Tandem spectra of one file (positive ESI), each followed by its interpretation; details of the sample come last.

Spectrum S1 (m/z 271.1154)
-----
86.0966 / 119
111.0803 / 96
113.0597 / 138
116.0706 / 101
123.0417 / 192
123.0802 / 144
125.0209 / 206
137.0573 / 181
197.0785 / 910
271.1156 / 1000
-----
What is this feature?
Low-mass fragments fit 123.0802 C8H11O+, 113.0597 C6H9O2+, 86.0966 C5H12N+. It comes off at 3.9 min.

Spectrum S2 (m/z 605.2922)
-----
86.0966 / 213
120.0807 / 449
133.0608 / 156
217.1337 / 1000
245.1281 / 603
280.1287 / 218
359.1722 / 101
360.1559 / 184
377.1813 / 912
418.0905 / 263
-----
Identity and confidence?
Low-mass fragments fit 120.0807 C8H10N+, 86.0966 C5H12N+. Often a marker: 120.0807 (phenylalanine immonium), 86.0966 (leucine or isoleucine immonium); isomers are possible. It comes off at 3.9 min.

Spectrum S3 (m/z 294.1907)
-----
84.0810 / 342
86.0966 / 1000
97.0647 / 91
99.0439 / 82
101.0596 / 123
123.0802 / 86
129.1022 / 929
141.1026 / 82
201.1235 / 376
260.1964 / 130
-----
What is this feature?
Low-mass fragments fit 129.1022 C6H13N2O+, 86.0966 C5H12N+, 84.0810 C5H10N+. Often a marker: 86.0966 (leucine or isoleucine immonium), 84.0810 (lysine or pipecolate immonium); isomers are possible. It comes off at 3.9 min.

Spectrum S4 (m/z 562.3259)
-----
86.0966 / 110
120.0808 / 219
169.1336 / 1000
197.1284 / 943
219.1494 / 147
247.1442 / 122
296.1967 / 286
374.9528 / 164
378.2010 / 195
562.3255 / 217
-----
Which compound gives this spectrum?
Low-mass fragments fit 169.1336 C9H17N2O+, 120.0808 C8H10N+, 86.0966 C5H12N+. Often a marker: 120.0808 (phenylalanine immonium); isomers are possible. It comes off at 3.9 min.

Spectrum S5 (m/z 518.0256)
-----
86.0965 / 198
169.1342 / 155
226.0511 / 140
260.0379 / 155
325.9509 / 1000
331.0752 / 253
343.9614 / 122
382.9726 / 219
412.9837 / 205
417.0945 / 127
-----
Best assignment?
Low-mass fragments fit 169.1342 C9H17N2O+, 86.0965 C5H12N+. Often a marker: 86.0965 (leucine or isoleucine immonium); isomers are possible. It comes off at 4.1 min.

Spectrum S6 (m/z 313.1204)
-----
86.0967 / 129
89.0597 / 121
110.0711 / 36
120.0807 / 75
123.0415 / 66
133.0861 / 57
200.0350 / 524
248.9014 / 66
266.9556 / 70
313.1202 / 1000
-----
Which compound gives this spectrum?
Ion C12H22N2NaO4S+, likely [M+Na]+ of C12H22N2O4S; structure open. This ion alone may not settle the call. It comes off at 4.2 min.

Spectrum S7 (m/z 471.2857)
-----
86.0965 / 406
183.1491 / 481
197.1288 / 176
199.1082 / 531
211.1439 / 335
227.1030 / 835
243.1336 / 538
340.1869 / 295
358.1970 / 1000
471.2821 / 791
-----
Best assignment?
Low-mass fragments fit 86.0965 C5H12N+. Often a marker: 86.0965 (leucine or isoleucine immonium); isomers are possible. It comes off at 4.2 min.

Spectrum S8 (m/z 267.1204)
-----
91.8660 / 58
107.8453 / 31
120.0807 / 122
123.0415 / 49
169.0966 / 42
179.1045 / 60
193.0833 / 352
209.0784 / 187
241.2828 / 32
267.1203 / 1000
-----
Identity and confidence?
Low-mass fragments fit 120.0807 C8H10N+. Often a marker: 120.0807 (phenylalanine immonium); isomers are possible. It comes off at 4.3 min.

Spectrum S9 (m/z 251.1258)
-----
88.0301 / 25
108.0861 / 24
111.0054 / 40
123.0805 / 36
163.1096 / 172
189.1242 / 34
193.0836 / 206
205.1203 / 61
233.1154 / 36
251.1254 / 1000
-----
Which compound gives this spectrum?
Best ion formula, uncertain: C12H20NaO4+. The call may need more than this one scan. It comes off at 4.3 min.

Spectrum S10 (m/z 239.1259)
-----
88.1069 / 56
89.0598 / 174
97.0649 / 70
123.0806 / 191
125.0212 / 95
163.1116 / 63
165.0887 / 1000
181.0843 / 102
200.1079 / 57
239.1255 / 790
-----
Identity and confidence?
Ion C11H20NaO4+, likely [M+Na]+ of C11H20O4; structure open. It comes off at 4.5 min.

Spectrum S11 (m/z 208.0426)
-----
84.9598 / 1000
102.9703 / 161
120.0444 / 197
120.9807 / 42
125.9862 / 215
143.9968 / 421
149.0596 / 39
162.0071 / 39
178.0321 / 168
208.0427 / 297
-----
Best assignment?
Likely calcium adduct ion: CaC4H14N3O2S+. It comes off at 4.5 min.

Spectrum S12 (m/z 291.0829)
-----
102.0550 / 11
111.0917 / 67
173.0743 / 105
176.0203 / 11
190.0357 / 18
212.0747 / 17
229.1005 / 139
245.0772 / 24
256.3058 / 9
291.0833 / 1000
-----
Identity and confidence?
Tentative formulas, best first: C11H19N2O3S2+ (score 0.72, explains 83%). The first would be C11H18N2O3S2 as [M+H]+. Neutral losses: CH2O2 to 245.0772. Low-mass fragments fit 102.0550 C4H8NO2+. It comes off at 4.5 min.

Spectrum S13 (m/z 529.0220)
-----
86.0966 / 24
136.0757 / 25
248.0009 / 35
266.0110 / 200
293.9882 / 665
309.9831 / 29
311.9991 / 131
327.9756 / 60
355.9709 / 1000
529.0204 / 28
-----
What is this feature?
Tentative formulas, best first: C19H17N2O12S2+ (score 0.18, explains 98%). It comes off at 4.6 min.

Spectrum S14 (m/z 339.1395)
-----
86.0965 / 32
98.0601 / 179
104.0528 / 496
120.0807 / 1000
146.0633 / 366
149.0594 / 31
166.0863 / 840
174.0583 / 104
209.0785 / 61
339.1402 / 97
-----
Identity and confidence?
Likely N-acetyl-methionyl-phenylalanine, CSCCC(NC(C)=O)C(=O)NC(Cc1ccccc1)C(=O)O or a close isomer (C16H22N2O4S, [M+H]+). Likely class: Carboxylic acids and derivatives. It comes off at 4.7 min.
Chance of each structure for C16H22N2O4S [M+H]+: 78% N-acetyl-methionyl-phenylalanine, CSCCC(NC(C)=O)C(=O)NC(Cc1ccccc1)C(=O)O | 22% other

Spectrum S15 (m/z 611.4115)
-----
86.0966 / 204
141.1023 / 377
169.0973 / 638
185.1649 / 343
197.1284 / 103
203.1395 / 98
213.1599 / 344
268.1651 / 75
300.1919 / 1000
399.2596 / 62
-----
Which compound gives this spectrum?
Ion C30H55N6O7+, likely [M+H]+ of C30H54N6O7; structure open. This scan alone may not settle the call. It comes off at 4.8 min.

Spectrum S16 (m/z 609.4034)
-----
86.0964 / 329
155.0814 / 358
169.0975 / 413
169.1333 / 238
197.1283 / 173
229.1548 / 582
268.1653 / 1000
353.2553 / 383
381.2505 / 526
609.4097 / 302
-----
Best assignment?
Low-mass fragments fit 169.0975 C8H13N2O2+, 155.0814 C7H11N2O2+, 86.0964 C5H12N+. Often a marker: 86.0964 (leucine or isoleucine immonium); isomers are possible. It comes off at 4.8 min.

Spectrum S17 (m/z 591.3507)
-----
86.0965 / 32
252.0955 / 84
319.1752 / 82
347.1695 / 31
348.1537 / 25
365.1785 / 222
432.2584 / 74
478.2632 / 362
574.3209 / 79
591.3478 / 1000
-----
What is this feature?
Ion C27H48N6NaO7+, likely [M+Na]+ of C27H48N6O7; structure open. This ion alone may not settle the call. It comes off at 4.8 min.

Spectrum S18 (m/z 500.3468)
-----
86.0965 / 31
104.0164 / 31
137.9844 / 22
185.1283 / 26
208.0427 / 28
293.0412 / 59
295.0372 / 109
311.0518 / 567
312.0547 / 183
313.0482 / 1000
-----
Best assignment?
Composition C24H46N5O6+; not identified further. This scan alone may not settle the call. Some main peaks are unassigned, so the spectrum may be mixed. It comes off at 4.9 min.

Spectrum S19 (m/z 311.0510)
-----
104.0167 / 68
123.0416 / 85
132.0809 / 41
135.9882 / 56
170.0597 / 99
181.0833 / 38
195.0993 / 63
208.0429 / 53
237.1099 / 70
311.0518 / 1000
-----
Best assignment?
Unassigned. It comes off at 4.9 min.

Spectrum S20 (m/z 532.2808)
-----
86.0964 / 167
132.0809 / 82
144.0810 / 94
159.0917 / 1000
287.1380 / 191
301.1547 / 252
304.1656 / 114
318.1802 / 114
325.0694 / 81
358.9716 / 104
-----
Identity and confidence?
Tentative formulas, best first: C31H38N3O5+ (score 0.19, explains 81%). Low-mass fragments fit 159.0917 C10H11N2+, 144.0810 C10H10N+, 86.0964 C5H12N+. Often a marker: 159.0917 (tryptophan immonium), 86.0964 (leucine or isoleucine immonium); isomers are possible. It comes off at 4.9 min.

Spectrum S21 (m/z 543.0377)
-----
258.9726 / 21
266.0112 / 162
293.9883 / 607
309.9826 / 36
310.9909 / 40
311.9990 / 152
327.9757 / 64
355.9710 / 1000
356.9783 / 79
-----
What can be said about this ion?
Likely inorganic or metal-containing ion. It comes off at 5.3 min.

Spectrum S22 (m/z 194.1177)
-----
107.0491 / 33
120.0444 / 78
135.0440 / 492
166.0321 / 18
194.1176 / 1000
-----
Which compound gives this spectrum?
Tentatively (4-carboxyphenyl)methyl-trimethylazanium, C[N+](C)(C)Cc1ccc(C(=O)O)cc1 (C11H16NO2, [M]+). It comes off at 5.5 min.
Chance of each structure for C11H16NO2 [M]+: 54% (4-carboxyphenyl)methyl-trimethylazanium, C[N+](C)(C)Cc1ccc(C(=O)O)cc1 | 6% (3-carboxyphenyl)methyl-trimethylazanium, C[N+](C)(C)Cc1cccc(C(=O)O)c1 | 40% other

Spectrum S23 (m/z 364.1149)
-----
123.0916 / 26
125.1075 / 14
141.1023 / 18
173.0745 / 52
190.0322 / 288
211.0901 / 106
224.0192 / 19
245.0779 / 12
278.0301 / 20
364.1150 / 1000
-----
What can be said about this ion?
Fragments: 211.0901 C10H15N2OS+, 190.0322 C10H8NOS+, 173.0745 C7H13N2OS+. Ion C17H22N3O2S2+, likely [M+H]+ of C17H21N3O2S2; structure open. It comes off at 5.5 min.

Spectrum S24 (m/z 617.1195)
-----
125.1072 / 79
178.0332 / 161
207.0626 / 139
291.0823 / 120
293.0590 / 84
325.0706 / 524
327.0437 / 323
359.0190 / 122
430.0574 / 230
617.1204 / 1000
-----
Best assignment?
Low-mass fragments fit 125.1072 C7H13N2+. It comes off at 5.8 min.

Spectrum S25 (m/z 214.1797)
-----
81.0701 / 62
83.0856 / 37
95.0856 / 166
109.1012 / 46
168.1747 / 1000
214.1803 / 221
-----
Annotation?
Ion C12H24NO2+, likely [M+H]+ of C12H23NO2; structure open. Likely class: Carboxylic acids and derivatives. It comes off at 5.8 min.
Chance of each structure for C12H23NO2 [M+H]+: 12% C=CCCCCCCCCC(N)C(=O)O (in silico) | 9% 6-hexylpiperidine-2-carboxylic acid, CCCCCCC1CCCC(C(=O)O)N1 | 5% 5-heptylpyrrolidine-2-carboxylic acid, CCCCCCCC1CCC(C(=O)O)N1 | 74% other

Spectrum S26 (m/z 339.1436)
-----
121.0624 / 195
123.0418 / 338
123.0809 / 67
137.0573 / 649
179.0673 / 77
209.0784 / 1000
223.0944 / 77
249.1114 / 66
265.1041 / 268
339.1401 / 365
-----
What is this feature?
Low-mass fragments fit 123.0809 C8H11O+. It comes off at 5.8 min.

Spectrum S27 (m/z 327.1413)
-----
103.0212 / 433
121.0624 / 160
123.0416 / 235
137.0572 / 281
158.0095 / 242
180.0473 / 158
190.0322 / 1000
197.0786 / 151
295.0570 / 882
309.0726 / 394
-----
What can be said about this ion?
Best ion formula, uncertain: C14H24NaO7+. This scan alone may not settle the call. Some main peaks are unassigned, so the spectrum may be mixed. It comes off at 5.9 min.

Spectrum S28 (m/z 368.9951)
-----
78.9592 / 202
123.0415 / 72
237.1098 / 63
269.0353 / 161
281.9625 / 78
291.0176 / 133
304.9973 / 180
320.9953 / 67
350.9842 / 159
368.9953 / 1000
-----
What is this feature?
Neutral losses: H2O to 350.9842. It comes off at 6.2 min.

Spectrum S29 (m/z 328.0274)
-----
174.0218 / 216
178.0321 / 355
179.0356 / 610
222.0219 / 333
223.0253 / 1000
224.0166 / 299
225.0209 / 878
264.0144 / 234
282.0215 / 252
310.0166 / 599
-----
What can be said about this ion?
Best ion formula, uncertain: C16H10NO5S+. It comes off at 6.2 min.

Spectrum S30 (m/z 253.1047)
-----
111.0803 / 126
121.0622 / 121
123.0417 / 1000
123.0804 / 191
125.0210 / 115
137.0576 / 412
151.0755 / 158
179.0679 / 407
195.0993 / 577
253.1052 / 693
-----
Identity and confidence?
Assigned ions: 195.0993 C9H16NaO3+, 137.0576 C6H10NaO2+, 123.0417 C5H8NaO2+. Ion C11H18NaO5+, likely [M+Na]+ of C11H18O5; structure open. It comes off at 6.3 min.

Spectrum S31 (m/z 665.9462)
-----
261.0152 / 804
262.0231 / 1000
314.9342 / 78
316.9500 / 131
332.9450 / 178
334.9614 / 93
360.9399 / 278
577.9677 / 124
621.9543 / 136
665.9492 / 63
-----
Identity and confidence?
Likely inorganic or metal-containing ion. It comes off at 6.5 min.

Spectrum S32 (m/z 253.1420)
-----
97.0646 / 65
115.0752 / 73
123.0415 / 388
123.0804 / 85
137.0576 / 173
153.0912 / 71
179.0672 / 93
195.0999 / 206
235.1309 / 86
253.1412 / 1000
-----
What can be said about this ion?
Ion C12H22NaO4+, likely [M+Na]+ of C12H22O4; structure open. This scan alone may not settle the call. It comes off at 6.7 min.

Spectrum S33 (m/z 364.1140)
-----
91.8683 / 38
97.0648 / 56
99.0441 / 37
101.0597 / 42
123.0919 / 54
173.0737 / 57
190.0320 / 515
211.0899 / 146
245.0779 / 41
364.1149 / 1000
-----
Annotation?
Ion C17H22N3O2S2+, likely [M+H]+ of C17H21N3O2S2; structure open. It comes off at 6.8 min.

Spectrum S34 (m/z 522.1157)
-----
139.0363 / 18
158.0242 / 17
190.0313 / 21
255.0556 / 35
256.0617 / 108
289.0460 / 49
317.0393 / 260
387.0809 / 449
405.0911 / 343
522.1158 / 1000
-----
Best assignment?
Fragments: 405.0911 C17H22N2NaO4S2+, 387.0809 C17H20N2NaO3S2+, 317.0393 C13H14N2NaO2S2+. Ion C21H29N3NaO5S3+, likely [M+Na]+ of C21H29N3O5S3; structure open. Likely class: Carboxylic acids and derivatives. It comes off at 6.8 min.

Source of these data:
Organism or sample type: Escherichia coli
Instrument: Q Exactive
Preparation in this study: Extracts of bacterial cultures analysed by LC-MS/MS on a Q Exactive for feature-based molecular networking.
Sample metadata: strain: Nissle
Project: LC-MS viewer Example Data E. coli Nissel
